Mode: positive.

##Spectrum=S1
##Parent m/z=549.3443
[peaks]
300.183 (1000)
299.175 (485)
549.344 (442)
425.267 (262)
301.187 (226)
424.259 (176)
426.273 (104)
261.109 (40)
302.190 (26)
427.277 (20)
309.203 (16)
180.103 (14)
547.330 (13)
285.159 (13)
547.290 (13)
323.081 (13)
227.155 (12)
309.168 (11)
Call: C32H45N4O4+; most likely C32H44N4O4 as [M+H]+. No structure assigned. Likely class: Tetrapyrroles and derivatives. This scan alone may not settle the call. (p = 0.84). Elutes at 271 s.
Peaks:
299.175 C18H23N2O2+
425.267 C27H37O4+ (C5H8N4 lost)
549.344 C32H45N4O4+ precursor

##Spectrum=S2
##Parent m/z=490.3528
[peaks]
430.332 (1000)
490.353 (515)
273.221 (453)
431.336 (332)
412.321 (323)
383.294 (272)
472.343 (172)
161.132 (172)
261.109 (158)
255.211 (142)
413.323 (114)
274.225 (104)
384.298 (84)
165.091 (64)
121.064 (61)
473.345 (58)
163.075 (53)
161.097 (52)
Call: C29H48NO5+; most likely C29H47NO5 as [M+H]+. No structure assigned. Likely class: Steroids and steroid derivatives. This scan alone may not settle the call. (p = 0.77). Elutes at 275 s.
Possible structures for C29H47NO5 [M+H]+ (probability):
CC(=O)OC1CC(CO)CNC12OC1CC3C4CCC5CC(O)CCC5(C)C4CCC3(C)C1C2C (in silico) (0.12)
not listed (0.88)
Peaks:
121.064 C8H9O+
161.097 C11H13O+
161.132 C12H17+
163.075 C10H11O2+
165.091 C10H13O2+
255.211 C19H27+
273.221 C19H29O+
383.294 C26H39O2+ (C3H9NO3 lost)
412.321 C27H42NO2+ (C2H6O3 lost)
430.332 C27H44NO3+ (C2H4O2 lost)
472.343 C29H46NO4+ (H2O lost)
490.353 C29H48NO5+ precursor

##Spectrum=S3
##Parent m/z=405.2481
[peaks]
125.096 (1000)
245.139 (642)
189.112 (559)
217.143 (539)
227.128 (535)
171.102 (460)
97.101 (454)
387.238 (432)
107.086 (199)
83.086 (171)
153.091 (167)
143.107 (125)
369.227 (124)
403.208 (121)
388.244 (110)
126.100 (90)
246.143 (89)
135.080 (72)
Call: Tentative composition C20H37O8+. Elutes at 278 s.
Peaks:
83.086 C6H11+
97.101 C7H13+
107.086 C8H11+
125.096 C8H13O+
135.080 C9H11O+
143.107 C8H15O2+
153.091 C9H13O2+
171.102 C9H15O3+
189.112 C9H17O4+
217.143 C11H21O4+ (C9H16O4 lost)
227.128 C12H19O4+ (C8H18O4 lost)
245.139 C12H21O5+ (C8H16O3 lost)
369.227 C20H33O6+ (2 H2O lost)
387.238 C20H35O7+ (H2O lost)

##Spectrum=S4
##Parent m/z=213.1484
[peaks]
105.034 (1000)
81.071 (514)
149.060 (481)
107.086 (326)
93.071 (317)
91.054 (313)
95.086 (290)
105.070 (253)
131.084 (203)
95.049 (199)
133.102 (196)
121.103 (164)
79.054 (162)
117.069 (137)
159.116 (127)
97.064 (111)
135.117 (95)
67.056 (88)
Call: Ion formula C12H21O3+; adduct and structure open. This scan alone may not settle the call. (p = 0.96). Elutes at 278 s.
Peaks:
79.054 C6H7+ (C6H14O3 lost)
81.071 C6H9+ (C6H12O3 lost)
91.054 C7H7+ (C5H14O3 lost)
93.071 C7H9+ (C5H12O3 lost)
95.049 C6H7O+ (C6H14O2 lost)
95.086 C7H11+ (C5H10O3 lost)
97.064 C6H9O+ (C6H12O2 lost)
105.034 C7H5O+ (C5H16O2 lost)
105.070 C8H9+ (C4H12O3 lost)
107.086 C8H11+ (C4H10O3 lost)
117.069 C9H9+ (C3H12O3 lost)
121.103 C9H13+ (C3H8O3 lost)
131.084 C10H11+ (C2H10O3 lost)
133.102 C10H13+ (C2H8O3 lost)
135.117 C10H15+ (C2H6O3 lost)
159.116 C12H15+ (3 H2O lost)

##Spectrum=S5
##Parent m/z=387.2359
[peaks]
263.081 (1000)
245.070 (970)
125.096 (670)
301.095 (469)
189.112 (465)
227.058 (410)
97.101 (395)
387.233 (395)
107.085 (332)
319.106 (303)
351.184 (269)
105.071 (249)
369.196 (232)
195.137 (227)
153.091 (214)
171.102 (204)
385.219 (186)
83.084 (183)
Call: Tentative composition C20H35O7+. This scan alone may not settle the call. (p = 0.88). Elutes at 279 s.
Peaks:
83.084 C6H11+
97.101 C7H13+
105.071 C8H9+
107.085 C8H11+
125.096 C8H13O+
153.091 C9H13O2+
171.102 C9H15O3+
189.112 C9H17O4+ (C11H18O3 lost)
195.137 C12H19O2+ (C8H16O5 lost)

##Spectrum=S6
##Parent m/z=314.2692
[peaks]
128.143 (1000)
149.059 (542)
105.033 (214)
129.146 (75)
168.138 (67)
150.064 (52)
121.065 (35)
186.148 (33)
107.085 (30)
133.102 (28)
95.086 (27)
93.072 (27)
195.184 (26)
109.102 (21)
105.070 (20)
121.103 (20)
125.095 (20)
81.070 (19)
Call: Tentative composition C18H36NO3+. (p = 0.80). Elutes at 283 s.
Peaks:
105.033 C7H5O+
128.143 C8H18N+ (C10H18O3 lost)
168.138 C10H18NO+ (C8H18O2 lost)

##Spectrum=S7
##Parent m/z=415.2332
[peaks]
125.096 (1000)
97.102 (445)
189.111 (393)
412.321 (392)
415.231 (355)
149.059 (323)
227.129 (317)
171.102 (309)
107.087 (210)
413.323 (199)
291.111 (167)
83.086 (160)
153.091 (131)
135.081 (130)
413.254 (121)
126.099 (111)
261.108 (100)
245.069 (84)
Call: Tentative composition C21H35O8+. (p = 0.67). Elutes at 285 s.
Peaks:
83.086 C6H11+
97.102 C7H13+
107.087 C8H11+
125.096 C8H13O+
135.081 C9H11O+
149.059 C9H9O2+
153.091 C9H13O2+
171.102 C9H15O3+
189.111 C9H17O4+
227.129 C12H19O4+ (C9H16O4 lost)
415.231 C21H35O8+ precursor

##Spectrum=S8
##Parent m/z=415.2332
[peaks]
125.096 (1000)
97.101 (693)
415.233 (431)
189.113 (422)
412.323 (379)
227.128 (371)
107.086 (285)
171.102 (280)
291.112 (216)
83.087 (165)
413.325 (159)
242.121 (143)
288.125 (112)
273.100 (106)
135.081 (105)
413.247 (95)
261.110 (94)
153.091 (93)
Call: Tentative composition C21H35O8+. (p = 0.67). Elutes at 287 s.
Peaks:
83.087 C6H11+
97.101 C7H13+
107.086 C8H11+
125.096 C8H13O+
135.081 C9H11O+
153.091 C9H13O2+
171.102 C9H15O3+
189.113 C9H17O4+
227.128 C12H19O4+ (C9H16O4 lost)
273.100 C12H17O7+ (C9H18O lost)
415.233 C21H35O8+ precursor

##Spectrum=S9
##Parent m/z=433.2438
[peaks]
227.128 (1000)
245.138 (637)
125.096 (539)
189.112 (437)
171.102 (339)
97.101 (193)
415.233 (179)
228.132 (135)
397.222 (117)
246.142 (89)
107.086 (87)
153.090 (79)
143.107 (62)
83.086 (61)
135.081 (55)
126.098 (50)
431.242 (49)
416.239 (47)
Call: Reads as magnesium adduct ion (MgC18H39N3O5S+). (p = 0.54). Elutes at 288 s.

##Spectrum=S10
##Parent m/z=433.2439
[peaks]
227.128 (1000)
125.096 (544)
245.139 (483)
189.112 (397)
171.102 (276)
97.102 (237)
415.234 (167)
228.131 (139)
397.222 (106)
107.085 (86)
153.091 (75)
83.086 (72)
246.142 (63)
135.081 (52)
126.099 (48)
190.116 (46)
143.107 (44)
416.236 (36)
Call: Reads as magnesium adduct ion (MgC18H39N3O5S+). (p = 0.54). Elutes at 289 s.

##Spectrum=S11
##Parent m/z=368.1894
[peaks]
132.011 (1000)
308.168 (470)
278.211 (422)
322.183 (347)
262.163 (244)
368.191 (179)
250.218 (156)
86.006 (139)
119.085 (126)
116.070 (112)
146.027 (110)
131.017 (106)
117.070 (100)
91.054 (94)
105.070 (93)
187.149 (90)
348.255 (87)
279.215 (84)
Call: C19H30NO4S+; most likely C19H29NO4S as [M+H]+. No structure assigned. (p = 0.87). Elutes at 290 s.
Peaks:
86.006 C3H4NS+
91.054 C7H7+
105.070 C8H9+
116.070 C5H10NO2+
117.070 C9H9+
119.085 C9H11+
131.017 C5H7O2S+
132.011 C4H6NO2S+
146.027 C5H8NO2S+
187.149 C14H19+ (C5H11NO4S lost)
250.218 C16H28NO+ (C3H2O3S lost)
262.163 C16H24NS+ (C3H6O4 lost)
278.211 C17H28NO2+ (C2H2O2S lost)
308.168 C17H26NO2S+ (C2H4O2 lost)
322.183 C18H28NO2S+ (CH2O2 lost)
368.191 C19H30NO4S+ precursor

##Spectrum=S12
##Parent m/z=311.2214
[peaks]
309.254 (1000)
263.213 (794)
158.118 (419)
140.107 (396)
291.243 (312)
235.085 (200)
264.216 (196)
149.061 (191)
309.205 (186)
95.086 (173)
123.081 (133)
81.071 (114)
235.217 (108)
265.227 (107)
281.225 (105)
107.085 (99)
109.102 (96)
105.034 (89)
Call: Tentative composition C18H31O4+. This scan alone may not settle the call. Some main peaks are unassigned, so the spectrum may be mixed. Elutes at 296 s.

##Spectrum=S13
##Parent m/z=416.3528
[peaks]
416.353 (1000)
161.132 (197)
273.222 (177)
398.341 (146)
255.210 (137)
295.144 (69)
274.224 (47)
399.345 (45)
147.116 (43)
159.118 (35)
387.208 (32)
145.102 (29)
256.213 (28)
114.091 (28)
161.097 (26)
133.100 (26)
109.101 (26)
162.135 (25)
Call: [M+H]+ of C27H45NO2, probably Tomatidine, CC1CCC2(NC1)OC1CC3C4CCC5CC(O)CCC5(C)C4CCC3(C)C1C2C. Likely class: Steroids and steroid derivatives. (p = 0.86). Elutes at 299 s.
Possible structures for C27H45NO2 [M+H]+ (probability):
Tomatidine, CC1CCC2(NC1)OC1CC3C4CCC5CC(O)CCC5(C)C4CCC3(C)C1C2C (0.86)
not listed (0.14)
Peaks:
109.101 C8H13+
114.091 C6H12NO+
133.100 C10H13+
145.102 C11H13+
147.116 C11H15+
159.118 C12H15+
161.097 C11H13O+
161.132 C12H17+
255.210 C19H27+ (C8H19NO2 lost)
273.222 C19H29O+ (C8H17NO lost)
398.341 C27H44NO+ (H2O lost)
416.353 C27H46NO2+ precursor

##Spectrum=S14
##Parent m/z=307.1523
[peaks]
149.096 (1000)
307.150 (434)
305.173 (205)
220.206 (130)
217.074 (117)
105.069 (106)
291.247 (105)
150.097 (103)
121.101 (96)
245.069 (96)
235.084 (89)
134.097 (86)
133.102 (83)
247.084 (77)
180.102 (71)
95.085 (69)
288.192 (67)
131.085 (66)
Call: Tentative composition C17H23O5+. The call may need more than this one scan. (p = 0.59). Elutes at 299 s.
Peaks:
95.085 C7H11+
105.069 C8H9+
121.101 C9H13+ (C8H10O5 lost)
131.085 C10H11+ (C7H12O5 lost)
133.102 C10H13+ (C7H10O5 lost)
149.096 C10H13O+ (C7H10O4 lost)

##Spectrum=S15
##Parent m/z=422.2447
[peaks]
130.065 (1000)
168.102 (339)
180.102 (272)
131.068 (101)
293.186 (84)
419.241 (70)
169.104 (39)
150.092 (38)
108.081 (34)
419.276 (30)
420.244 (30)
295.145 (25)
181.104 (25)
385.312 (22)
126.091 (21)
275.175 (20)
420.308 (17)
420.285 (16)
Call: C25H32N3O3+; most likely C25H31N3O3 as [M+H]+. No structure assigned. (p = 0.90). Elutes at 303 s.
Peaks:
130.065 C9H8N+
168.102 C9H14NO2+
180.102 C10H14NO2+
293.186 C16H25N2O3+ (C9H7N lost)

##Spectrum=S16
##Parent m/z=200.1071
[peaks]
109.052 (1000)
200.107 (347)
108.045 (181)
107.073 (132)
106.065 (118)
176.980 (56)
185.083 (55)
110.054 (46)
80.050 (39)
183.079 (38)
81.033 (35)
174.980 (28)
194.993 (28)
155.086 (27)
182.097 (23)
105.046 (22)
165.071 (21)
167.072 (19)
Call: [M+H]+ of C13H13NO; a weak lead is 3-(4-methylanilino)phenol, Cc1ccc(Nc2cccc(O)c2)cc1 or something close to it. Likely class: Benzene and substituted derivatives. (p = 0.50). Elutes at 304 s.
Peaks:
106.065 C7H8N+ (C6H6O lost)
108.045 C6H6NO+ (C7H8 lost)
200.107 C13H14NO+ precursor

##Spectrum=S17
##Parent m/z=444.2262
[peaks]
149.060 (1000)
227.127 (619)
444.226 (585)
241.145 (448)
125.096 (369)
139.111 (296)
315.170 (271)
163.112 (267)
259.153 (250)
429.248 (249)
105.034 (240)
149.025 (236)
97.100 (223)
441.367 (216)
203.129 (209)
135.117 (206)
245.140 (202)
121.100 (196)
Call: C25H31N3NaO3+; most likely C25H31N3O3 as [M+Na]+. No structure assigned. This ion alone may not settle the call. (p = 0.79). Elutes at 306 s.
Peaks:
97.100 C7H13+
105.034 C7H5O+
125.096 C8H13O+
135.117 C10H15+
139.111 C9H15O+
149.025 C8H5O3+
149.060 C9H9O2+
163.112 C11H15O+
444.226 C25H31N3NaO3+ precursor

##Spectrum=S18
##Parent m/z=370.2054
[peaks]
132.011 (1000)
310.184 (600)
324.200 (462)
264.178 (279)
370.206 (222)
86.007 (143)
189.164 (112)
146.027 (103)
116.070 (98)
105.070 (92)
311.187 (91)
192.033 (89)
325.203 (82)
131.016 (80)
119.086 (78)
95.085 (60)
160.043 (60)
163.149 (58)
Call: C19H32NO4S+; most likely C19H31NO4S as [M+H]+. No structure assigned. Likely class: Carboxylic acids and derivatives. (p = 0.87). Elutes at 307 s.
Peaks:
86.007 C3H4NS+
95.085 C7H11+
105.070 C8H9+
116.070 C5H10NO2+
119.086 C9H11+
131.016 C5H7O2S+
132.011 C4H6NO2S+
146.027 C5H8NO2S+
160.043 C6H10NO2S+
163.149 C12H19+
189.164 C14H21+ (C5H11NO4S lost)
192.033 C6H10NO4S+ (C13H22 lost)
264.178 C16H26NS+ (C3H6O4 lost)
310.184 C17H28NO2S+ (C2H4O2 lost)
324.200 C18H30NO2S+ (CH2O2 lost)
370.206 C19H32NO4S+ precursor

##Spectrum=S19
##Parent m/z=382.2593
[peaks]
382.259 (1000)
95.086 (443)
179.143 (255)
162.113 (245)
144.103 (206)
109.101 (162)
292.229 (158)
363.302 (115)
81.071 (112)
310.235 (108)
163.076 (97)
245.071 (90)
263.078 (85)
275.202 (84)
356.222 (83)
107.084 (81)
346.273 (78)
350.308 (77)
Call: Tentative composition C21H36NO5+. (p = 0.70). Elutes at 308 s.
Possible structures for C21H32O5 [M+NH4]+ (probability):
COC(=O)C1(C)CCCC2(C)C3CC4OOC3(C=C4C(C)(C)O)CCC12 (0.21)
C=C1CCC2C(C)(CO)C(O)CCC2(C)C1CC=C1C(=O)OCC1OC (0.12)
C=C1CCC2C(C)(CO)C(O)CCC2(C)C1CC(OC)C1=CCOC1=O (0.08)
not listed (0.59)
Peaks:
81.071 C6H9+
95.086 C7H11+
107.084 C8H11+
109.101 C8H13+
144.103 C7H14NO2+
162.113 C7H16NO3+
163.076 C10H11O2+
179.143 C12H19O+
275.202 C18H27O2+ (C3H9NO3 lost)
292.229 C18H30NO2+ (C3H6O3 lost)
310.235 C18H32NO3+ (C3H4O2 lost)
382.259 C21H36NO5+ precursor

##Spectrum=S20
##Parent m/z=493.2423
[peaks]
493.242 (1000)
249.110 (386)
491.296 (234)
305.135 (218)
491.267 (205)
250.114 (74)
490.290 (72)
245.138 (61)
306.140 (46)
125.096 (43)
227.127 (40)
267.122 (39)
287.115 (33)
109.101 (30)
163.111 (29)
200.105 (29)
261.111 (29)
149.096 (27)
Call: C24H38NaO9+; most likely C24H38O9 as [M+Na]+. No structure assigned. This scan alone may not settle the call. (p = 0.74). Elutes at 311 s.
Peaks:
109.101 C8H13+
125.096 C8H13O+
149.096 C10H13O+
287.115 C13H19O7+
493.242 C24H38NaO9+ precursor

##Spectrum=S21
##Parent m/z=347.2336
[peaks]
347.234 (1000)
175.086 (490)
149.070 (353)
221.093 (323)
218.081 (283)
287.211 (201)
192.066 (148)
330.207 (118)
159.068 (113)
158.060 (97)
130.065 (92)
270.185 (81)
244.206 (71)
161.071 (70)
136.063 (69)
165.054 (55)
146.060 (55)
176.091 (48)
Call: Tentative composition C20H31N2O3+. This scan alone may not settle the call. (p = 0.78). Elutes at 314 s.
Peaks:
130.065 C9H8N+
146.060 C9H8NO+
149.070 C8H9N2O+ (C12H22O2 lost)
158.060 C10H8NO+ (C10H23NO2 lost)
161.071 C9H9N2O+ (C11H22O2 lost)
165.054 C9H9O3+ (C11H22N2 lost)
175.086 C10H11N2O+ (C10H20O2 lost)
192.066 C10H10NO3+ (C10H21N lost)
218.081 C12H12NO3+ (C8H19N lost)
221.093 C11H13N2O3+ (C9H18 lost)
244.206 C17H26N+ (C3H5NO3 lost)
270.185 C18H24NO+ (C2H7NO2 lost)
287.211 C18H27N2O+ (C2H4O2 lost)
330.207 C20H28NO3+ (NH3 lost)
347.234 C20H31N2O3+ precursor

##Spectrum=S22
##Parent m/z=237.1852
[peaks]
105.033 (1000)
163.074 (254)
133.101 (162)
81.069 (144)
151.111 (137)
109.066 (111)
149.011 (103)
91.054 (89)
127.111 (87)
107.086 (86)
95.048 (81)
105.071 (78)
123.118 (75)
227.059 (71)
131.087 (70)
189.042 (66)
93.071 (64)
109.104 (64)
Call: C15H25O2+; most likely C15H24O2 as [M+H]+. No structure assigned. This scan alone may not settle the call. (p = 0.77). Elutes at 317 s.
Peaks:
81.069 C6H9+ (C9H16O2 lost)
91.054 C7H7+ (C8H18O2 lost)
93.071 C7H9+ (C8H16O2 lost)
95.048 C6H7O+ (C9H18O lost)
105.033 C7H5O+ (C8H20O lost)
105.071 C8H9+ (C7H16O2 lost)
107.086 C8H11+ (C7H14O2 lost)
109.066 C7H9O+ (C8H16O lost)
123.118 C9H15+ (C6H10O2 lost)
127.111 C8H15O+ (C7H10O lost)
133.101 C10H13+ (C5H12O2 lost)
151.111 C10H15O+ (C5H10O lost)

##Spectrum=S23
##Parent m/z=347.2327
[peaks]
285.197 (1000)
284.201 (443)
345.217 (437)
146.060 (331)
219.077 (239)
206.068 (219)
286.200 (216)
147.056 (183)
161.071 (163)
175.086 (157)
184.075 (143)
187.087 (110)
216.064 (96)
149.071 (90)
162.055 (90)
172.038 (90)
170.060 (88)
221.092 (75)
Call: C20H31N2O3+; most likely C20H30N2O3 as [M+H]+. No structure assigned. (p = 0.82). Elutes at 317 s.
Peaks:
146.060 C9H8NO+
147.056 C8H7N2O+
149.071 C8H9N2O+ (C12H22O2 lost)
161.071 C9H9N2O+ (C11H22O2 lost)
162.055 C9H8NO2+ (C11H23NO lost)
170.060 C11H8NO+ (C9H23NO2 lost)
172.038 C10H6NO2+ (C10H25NO lost)
175.086 C10H11N2O+ (C10H20O2 lost)
184.075 C12H10NO+ (C8H21NO2 lost)
187.087 C11H11N2O+ (C9H20O2 lost)
219.077 C11H11N2O3+ (C9H20 lost)
221.092 C11H13N2O3+ (C9H18 lost)
284.201 C19H26NO+ (CH5NO2 lost)
285.197 C18H25N2O+ (C2H6O2 lost)

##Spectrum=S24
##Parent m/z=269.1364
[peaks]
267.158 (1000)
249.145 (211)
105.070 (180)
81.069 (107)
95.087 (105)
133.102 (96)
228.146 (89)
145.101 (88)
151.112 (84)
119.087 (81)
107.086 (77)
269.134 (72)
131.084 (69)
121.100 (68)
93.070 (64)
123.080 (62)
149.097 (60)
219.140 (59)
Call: Tentative composition C14H21O5+. This scan alone may not settle the call. Some main peaks are unassigned, so the spectrum may be mixed. Elutes at 318 s.

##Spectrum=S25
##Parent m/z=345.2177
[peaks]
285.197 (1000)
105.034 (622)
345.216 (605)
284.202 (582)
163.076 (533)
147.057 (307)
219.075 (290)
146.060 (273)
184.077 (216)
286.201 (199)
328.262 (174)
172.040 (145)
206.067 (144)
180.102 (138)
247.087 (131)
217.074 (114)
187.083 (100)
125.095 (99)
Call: Tentative composition C20H29N2O3+. This scan alone may not settle the call. (p = 0.68). Elutes at 321 s.
Peaks:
105.034 C7H5O+
125.095 C8H13O+
146.060 C9H8NO+ (C11H21NO2 lost)
147.057 C8H7N2O+ (C12H22O2 lost)
163.076 C10H11O2+ (C10H18N2O lost)
172.040 C10H6NO2+ (C10H23NO lost)
180.102 C10H14NO2+ (C10H15NO lost)
184.077 C12H10NO+ (C8H19NO2 lost)
219.075 C11H11N2O3+ (C9H18 lost)
284.202 C19H26NO+ (CH3NO2 lost)
285.197 C18H25N2O+ (C2H4O2 lost)
345.216 C20H29N2O3+ precursor

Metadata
Species: Homo sapiens
Mass spectrometer: impact
Method: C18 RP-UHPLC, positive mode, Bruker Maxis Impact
Material: Stool
Project: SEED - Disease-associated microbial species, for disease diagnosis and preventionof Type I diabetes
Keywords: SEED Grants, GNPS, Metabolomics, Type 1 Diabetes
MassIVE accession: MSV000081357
